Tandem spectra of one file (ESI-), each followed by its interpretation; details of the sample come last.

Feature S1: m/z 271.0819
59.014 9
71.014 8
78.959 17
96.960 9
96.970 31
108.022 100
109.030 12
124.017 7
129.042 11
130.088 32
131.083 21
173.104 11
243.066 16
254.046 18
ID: Ion C12H15O7-, likely [M-H]- of C12H16O7; structure open. CE 27.5.

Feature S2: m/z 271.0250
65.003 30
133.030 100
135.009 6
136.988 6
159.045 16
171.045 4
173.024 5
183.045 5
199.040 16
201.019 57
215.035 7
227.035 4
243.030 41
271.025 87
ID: Ion C14H7O6-, likely [M-H]- of C14H8O6; structure open. Confidence 0.99. CE 27.5.
Peak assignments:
- 271.025 C14H7O6- precursor
- 243.030 C13H7O5- (CO lost)
- 227.035 C13H7O4- (CO2 lost)
- 215.035 C12H7O4- (C2O2 lost)
- 199.040 C12H7O3- (C2O3 lost)
- 183.045 C12H7O2- (C2O4 lost)
- 171.045 C11H7O2- (C3O4 lost)
- 65.003 C4HO-

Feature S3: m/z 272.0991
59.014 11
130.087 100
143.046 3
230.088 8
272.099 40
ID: Tentative formulas, best first: C8H18NO9-, score 0.83. Assuming C8H18NO9-: fragment formulas: 230.088 C6H16NO8-, 130.087 C6H12NO2-, 59.014 C2H3O2-. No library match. CE 27.5.

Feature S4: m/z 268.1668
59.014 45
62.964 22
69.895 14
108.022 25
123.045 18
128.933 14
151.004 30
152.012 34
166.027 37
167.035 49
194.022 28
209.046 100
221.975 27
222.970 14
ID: Small ions: 123.045 C7H7O2-, 59.014 C2H3O2-. No confident formula. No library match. CE 27.5.

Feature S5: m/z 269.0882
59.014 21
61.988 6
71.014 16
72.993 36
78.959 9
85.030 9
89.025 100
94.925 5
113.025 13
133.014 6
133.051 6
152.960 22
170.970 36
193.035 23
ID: Tentative composition C9H17O9-. Confidence 0.60. CE 27.5.
Peak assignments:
- 193.035 C6H9O7- (C3H8O2 lost)
- 133.051 C5H9O4- (C4H8O5 lost)
- 133.014 C4H5O5- (C5H12O4 lost)
- 113.025 C5H5O3- (C4H12O6 lost)
- 89.025 C3H5O3- (C6H12O6 lost)
- 85.030 C4H5O2- (C5H12O7 lost)
- 72.993 C2HO3- (C7H16O6 lost)
- 71.014 C3H3O2- (C6H14O7 lost)
- 59.014 C2H3O2-

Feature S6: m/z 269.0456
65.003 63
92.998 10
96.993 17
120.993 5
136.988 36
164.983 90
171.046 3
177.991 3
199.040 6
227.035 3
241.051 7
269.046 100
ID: Ion formula C15H9O5-; adduct and structure open. Confidence 1.00. CE 27.5.
Peak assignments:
- 269.046 C15H9O5- precursor
- 241.051 C14H9O4- (CO lost)
- 199.040 C12H7O3- (C3H2O2 lost)
- 96.993 C4HO3- (C11H8O2 lost)
- 65.003 C4HO-

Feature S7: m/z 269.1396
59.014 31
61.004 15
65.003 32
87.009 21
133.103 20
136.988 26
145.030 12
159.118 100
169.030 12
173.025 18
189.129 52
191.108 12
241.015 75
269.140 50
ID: Ion C14H21O5-, likely [M-H]- of C14H22O5; structure open. Confidence 0.82. CE 27.5.
Peak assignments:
- 269.140 C14H21O5- precursor
- 191.108 C12H15O2- (C2H6O3 lost)
- 189.129 C13H17O- (CH4O4 lost)
- 159.118 C12H15- (C2H6O5 lost)
- 145.030 C9H5O2- (C5H16O3 lost)
- 133.103 C10H13- (C4H8O5 lost)
- 87.009 C3H3O3- (C11H18O2 lost)
- 65.003 C4HO-
- 59.014 C2H3O2-
Candidates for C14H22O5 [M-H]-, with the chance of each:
- 7% CCCC=CC=CC1CC(O)C(O)(C(=O)O)C1CO
- 3% CC(CO)C1CC2C3CC(O)C(O)C(C(=O)O)C32C1 (in silico)
- 90% something else

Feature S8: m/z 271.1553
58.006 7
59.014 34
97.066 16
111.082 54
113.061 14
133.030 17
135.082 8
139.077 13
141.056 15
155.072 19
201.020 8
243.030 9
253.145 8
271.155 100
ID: Tentatively the lipid FA 14:2;O3 (C14H24O5, [M-H]-). Confidence 0.52. CE 27.5.
Peak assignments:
- 271.155 C14H23O5- precursor
- 253.145 C14H21O4- (H2O lost)
- 155.072 C8H11O3- (C6H12O2 lost)
- 141.056 C7H9O3- (C7H14O2 lost)
- 139.077 C8H11O2- (C6H12O3 lost)
- 135.082 C9H11O- (C5H12O4 lost)
- 133.030 C8H5O2- (C6H18O3 lost)
- 113.061 C6H9O2- (C8H14O3 lost)
- 111.082 C7H11O- (C7H12O4 lost)
- 97.066 C6H9O- (C8H14O4 lost)
- 59.014 C2H3O2-

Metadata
Study organism: Scutellaria barbata
MS platform: Q Exactive
Study: Reference metabolome of Scutellaria barbata, several tissues, redundant spectra removed
